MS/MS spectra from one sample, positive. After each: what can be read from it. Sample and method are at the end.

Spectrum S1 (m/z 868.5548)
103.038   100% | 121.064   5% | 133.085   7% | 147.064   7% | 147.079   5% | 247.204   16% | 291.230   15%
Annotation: [M+NH4]+ of C43H78O16, probably CCCCCCCCCc1ccc(OCCOCCOCCOCCOCCOCCOCCOCCOCCOCCOCCOCCOCCOCC(=O)O)cc1. Confidence 0.75. It comes off at 893 s.
Possible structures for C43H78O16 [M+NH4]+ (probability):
- 75% CCCCCCCCCc1ccc(OCCOCCOCCOCCOCCOCCOCCOCCOCCOCCOCCOCCOCCOCC(=O)O)cc1
- 5% CCC(C)CCC(CC)c1ccc(OCCOCCOCCOCCOCCOCCOCCOCCOCCOCCOCCOCCOCCOCC(=O)O)cc1
- 20% something else

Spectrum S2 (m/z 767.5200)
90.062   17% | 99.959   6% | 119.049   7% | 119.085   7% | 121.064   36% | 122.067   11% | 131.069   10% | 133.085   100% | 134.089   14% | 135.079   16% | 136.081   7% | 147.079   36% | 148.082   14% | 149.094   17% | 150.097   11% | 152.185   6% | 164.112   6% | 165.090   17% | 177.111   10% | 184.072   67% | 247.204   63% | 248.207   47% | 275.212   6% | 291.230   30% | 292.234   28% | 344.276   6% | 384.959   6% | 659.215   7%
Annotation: Low-mass fragments fit 135.079 C9H11O+, 133.085 C6H13O3+, 121.064 C8H9O+, 119.085 C9H11+. Often a marker: 133.085 (polyethylene glycol unit); isomers are possible. It comes off at 899 s.

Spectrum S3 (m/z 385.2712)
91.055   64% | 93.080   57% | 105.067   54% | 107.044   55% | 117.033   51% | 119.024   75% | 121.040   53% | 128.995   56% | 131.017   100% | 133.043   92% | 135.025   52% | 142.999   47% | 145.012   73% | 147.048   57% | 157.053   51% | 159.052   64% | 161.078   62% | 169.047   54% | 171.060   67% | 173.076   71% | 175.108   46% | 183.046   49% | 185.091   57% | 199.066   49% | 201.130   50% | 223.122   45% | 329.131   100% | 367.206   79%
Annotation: Ion formula C25H37O3+; adduct and structure open. This scan alone may not settle the call. Some main peaks are unassigned, so the spectrum may be mixed. It comes off at 920 s.

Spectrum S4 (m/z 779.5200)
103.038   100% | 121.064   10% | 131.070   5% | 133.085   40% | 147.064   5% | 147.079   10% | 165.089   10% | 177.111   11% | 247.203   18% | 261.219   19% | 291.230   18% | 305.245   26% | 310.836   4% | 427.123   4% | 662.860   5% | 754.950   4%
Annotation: Low-mass fragments fit 121.064 C8H9O+, 103.038 C4H7O3+. It comes off at 920 s.

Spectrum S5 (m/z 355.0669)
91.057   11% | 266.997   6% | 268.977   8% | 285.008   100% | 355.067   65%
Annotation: Likely siloxane background ion. Confidence 0.95. It comes off at 924 s.

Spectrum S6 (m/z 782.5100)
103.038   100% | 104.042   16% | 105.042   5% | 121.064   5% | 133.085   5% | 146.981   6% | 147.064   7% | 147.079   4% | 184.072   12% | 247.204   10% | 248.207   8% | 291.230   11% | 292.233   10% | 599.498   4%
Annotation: Low-mass fragments fit 133.085 C6H13O3+, 121.064 C8H9O+, 103.038 C4H7O3+. It comes off at 925 s.

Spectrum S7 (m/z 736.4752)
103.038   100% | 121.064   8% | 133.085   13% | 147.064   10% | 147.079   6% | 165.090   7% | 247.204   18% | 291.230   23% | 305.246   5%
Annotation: Best ion formula, uncertain: C37H70NO13+. This scan alone may not settle the call. Confidence 0.70. It comes off at 927 s.
Possible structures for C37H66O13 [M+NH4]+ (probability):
- 28% CCCCCCCCCc1ccc(OCCOCCOCCOCCOCCOCCOCCOCCOCCOCCOCC(=O)O)cc1
- 4% CCC(C)CCC(CC)c1ccc(OCCOCCOCCOCCOCCOCCOCCOCCOCCOCCOCC(=O)O)cc1
- 68% something else

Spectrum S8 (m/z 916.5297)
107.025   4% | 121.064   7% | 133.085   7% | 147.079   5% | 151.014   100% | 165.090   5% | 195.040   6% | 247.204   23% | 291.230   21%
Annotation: Low-mass fragments fit 133.085 C6H13O3+, 121.064 C8H9O+. It comes off at 931 s.

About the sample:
Sample origin: Homo sapiens
Acquired on: LTQ Orbitrap Velos
Preparation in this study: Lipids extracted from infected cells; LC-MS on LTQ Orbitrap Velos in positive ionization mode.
Time: 24 h post-infection
Treatment: icSARS-CoV infection
Method: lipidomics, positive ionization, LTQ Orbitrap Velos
Strain: 2B4
Dose: MOI 5
Material: cells
Dataset: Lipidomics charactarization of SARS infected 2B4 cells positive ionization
Keywords: proteomics
Accession: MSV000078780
